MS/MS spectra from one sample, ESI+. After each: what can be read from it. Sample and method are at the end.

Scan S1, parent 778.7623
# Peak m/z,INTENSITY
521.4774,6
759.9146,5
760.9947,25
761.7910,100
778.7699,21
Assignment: Tentative composition C50H100NO4+. This scan alone may not settle the call. Some main peaks are unassigned, so the spectrum may be mixed. It comes off at 28.7 min.

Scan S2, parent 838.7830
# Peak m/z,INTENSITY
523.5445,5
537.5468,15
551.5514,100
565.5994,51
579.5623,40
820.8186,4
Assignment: Tentative composition C52H104NO6+. It comes off at 28.3 min.

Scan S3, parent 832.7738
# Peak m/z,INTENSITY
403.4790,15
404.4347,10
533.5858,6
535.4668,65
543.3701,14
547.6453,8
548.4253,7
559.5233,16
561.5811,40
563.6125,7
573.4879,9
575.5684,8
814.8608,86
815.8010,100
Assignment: Tentative composition C53H102NO5+. This scan alone may not settle the call. It comes off at 28.2 min.

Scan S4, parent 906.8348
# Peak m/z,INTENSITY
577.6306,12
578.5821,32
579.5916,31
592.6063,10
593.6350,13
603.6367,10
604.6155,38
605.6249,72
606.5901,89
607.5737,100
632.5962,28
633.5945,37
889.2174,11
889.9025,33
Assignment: Tentative composition C57H110NO6+. The selected precursor is its M+2 isotope peak. It comes off at 28.9 min.

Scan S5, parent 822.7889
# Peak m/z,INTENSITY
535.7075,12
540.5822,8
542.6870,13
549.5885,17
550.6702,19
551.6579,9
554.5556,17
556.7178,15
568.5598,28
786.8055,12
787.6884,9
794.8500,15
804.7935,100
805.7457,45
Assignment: Tentative composition C52H104NO5+. It comes off at 28.9 min.

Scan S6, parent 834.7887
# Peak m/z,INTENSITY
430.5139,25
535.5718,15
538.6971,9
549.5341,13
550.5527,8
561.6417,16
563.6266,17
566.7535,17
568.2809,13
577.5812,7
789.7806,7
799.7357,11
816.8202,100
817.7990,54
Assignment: Tentative composition C53H104NO5+. It comes off at 28.7 min.

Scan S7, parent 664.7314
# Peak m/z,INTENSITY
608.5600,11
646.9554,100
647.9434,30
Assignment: Reads as inorganic or metal-containing ion. This scan alone may not settle the call. It comes off at 28.5 min.

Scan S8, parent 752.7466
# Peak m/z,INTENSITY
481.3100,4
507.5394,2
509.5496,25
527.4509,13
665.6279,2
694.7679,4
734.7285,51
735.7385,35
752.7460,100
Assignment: Tentative composition C48H98NO4+. It comes off at 28.6 min.

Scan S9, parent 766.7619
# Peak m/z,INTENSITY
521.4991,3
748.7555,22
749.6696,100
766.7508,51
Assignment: Tentative composition C49H100NO4+. Some main peaks are unassigned, so the spectrum may be mixed. It comes off at 28.9 min.

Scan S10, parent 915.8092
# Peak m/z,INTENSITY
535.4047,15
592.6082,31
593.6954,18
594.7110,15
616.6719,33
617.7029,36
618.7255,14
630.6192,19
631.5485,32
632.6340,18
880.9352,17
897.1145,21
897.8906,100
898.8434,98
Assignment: Tentative composition C57H107N2O6+. Another ion of the same compound would help confirm this. It comes off at 28.0 min.

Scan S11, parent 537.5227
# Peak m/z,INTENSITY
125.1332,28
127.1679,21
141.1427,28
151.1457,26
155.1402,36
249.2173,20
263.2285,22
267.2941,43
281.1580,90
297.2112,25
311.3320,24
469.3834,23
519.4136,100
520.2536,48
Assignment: Tentative composition C35H69O3+. This scan alone may not settle the call. It comes off at 28.9 min.

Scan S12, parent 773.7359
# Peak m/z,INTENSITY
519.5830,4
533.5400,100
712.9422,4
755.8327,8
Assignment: Tentative composition C51H97O4+. Another ion of the same compound would help confirm this. Some main peaks are unassigned, so the spectrum may be mixed. It comes off at 28.5 min.

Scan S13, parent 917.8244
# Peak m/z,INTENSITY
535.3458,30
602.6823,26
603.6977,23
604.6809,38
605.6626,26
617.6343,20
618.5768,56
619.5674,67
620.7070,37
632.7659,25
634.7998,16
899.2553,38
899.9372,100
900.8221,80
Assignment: Tentative composition C57H109N2O6+. Another ion of the same compound would help confirm this. It comes off at 28.4 min.

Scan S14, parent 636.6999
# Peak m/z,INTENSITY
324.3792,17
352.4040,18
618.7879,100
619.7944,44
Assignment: Reads as inorganic or metal-containing ion. This scan alone may not settle the call. It comes off at 28.4 min.

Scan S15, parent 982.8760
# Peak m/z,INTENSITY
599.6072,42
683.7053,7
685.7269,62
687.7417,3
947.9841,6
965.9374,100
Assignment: Tentative composition C63H116NO6+. It comes off at 29.0 min.

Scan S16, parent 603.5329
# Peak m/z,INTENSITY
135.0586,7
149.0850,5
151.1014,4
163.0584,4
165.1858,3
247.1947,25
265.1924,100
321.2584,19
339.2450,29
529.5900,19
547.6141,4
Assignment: Composition C39H71O4+; not identified further. This scan alone may not settle the call. Some main peaks are unassigned, so the spectrum may be mixed. It comes off at 28.4 min.

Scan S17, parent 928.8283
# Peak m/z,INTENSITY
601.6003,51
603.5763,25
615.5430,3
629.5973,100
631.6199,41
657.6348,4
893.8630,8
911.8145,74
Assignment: Tentative composition C59H110NO6+. It comes off at 28.4 min.

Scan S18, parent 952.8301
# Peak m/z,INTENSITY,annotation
287.1783,4,C22H23+
603.5525,4,C36H75O6+
605.6124,9,
625.5561,17,C42H73O3+
629.6715,5,
631.6020,100,C42H79O3+
639.6326,4,
653.5769,22,
655.6064,6,
657.6231,7,
659.6320,4,
917.8746,6,
935.1960,10,
935.8535,80,
Assignment: Ion C61H110NO6+, likely [M+NH4]+ of C61H106O6; structure open. Likely class: Glycerolipids. It comes off at 28.3 min.

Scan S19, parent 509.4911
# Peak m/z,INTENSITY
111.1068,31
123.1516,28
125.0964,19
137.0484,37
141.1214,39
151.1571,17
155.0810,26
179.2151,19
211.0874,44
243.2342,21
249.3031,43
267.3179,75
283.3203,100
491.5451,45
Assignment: By mass alone: 155.0810 C7H11N2O2+, 125.0964 C8H13O+. It comes off at 28.6 min.

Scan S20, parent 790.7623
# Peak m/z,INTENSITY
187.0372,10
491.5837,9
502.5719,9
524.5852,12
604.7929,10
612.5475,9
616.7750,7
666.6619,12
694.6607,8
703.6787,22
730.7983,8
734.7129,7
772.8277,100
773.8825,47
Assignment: Tentative composition C51H100NO4+. This scan alone may not settle the call. It comes off at 28.5 min.

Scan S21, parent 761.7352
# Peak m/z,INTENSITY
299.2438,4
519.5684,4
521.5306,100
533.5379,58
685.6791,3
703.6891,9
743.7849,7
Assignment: Tentative composition C50H97O4+. This scan alone may not settle the call. It comes off at 28.7 min.

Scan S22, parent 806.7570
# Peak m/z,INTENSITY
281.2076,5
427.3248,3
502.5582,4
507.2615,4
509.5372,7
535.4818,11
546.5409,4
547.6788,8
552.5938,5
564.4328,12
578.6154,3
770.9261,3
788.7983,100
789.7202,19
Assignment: Tentative composition C51H100NO5+. It comes off at 28.2 min.

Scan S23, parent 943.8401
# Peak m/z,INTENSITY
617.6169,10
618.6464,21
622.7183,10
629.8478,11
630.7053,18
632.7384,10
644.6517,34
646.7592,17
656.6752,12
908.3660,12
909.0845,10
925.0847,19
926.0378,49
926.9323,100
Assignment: Tentative composition C59H111N2O6+. Another ion of the same compound would help confirm this. It comes off at 28.5 min.

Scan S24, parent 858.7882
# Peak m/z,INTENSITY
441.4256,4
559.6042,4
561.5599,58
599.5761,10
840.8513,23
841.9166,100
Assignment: Tentative composition C55H104NO5+. Some main peaks are unassigned, so the spectrum may be mixed. It comes off at 28.3 min.

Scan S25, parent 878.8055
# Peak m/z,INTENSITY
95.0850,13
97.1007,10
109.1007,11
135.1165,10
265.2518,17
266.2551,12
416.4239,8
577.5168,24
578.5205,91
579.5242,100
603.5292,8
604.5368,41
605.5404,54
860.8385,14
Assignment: Tentative composition C55H106NO6+. The selected precursor is its M+2 isotope peak. It comes off at 28.4 min.

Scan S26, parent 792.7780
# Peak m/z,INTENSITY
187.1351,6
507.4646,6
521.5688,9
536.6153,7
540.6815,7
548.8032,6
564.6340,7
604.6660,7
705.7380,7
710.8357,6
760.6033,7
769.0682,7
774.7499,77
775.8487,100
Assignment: Tentative composition C51H102NO4+. This scan alone may not settle the call. It comes off at 29.0 min.

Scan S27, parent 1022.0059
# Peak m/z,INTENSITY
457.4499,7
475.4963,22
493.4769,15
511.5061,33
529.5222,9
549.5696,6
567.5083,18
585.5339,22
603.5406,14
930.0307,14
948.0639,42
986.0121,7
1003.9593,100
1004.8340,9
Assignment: Tentative composition C66H133O6+. This scan alone may not settle the call. Some main peaks are unassigned, so the spectrum may be mixed. It comes off at 28.9 min.

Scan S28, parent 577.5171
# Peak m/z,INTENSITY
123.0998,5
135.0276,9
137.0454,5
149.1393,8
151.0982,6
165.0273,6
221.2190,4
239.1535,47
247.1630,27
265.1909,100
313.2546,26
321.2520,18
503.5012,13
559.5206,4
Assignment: Composition C37H69O4+; not identified further. This scan alone may not settle the call. It comes off at 28.4 min.

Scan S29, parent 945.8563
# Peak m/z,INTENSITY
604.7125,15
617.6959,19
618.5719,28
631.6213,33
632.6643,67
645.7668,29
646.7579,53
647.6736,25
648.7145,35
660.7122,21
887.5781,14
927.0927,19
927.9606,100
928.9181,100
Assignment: Tentative composition C59H113N2O6+. Another ion of the same compound would help confirm this. It comes off at 29.0 min.

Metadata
Source given for the study: soil microbial community
MS platform: LTQ Orbitrap Velos Pro
Run details: material: arid grassland soil; treatment: rewetting with water to 19% gravimetric water; method: LC-MS/MS positive mode, reversed-phase lipidomics; time: 90 min after wet-up
Data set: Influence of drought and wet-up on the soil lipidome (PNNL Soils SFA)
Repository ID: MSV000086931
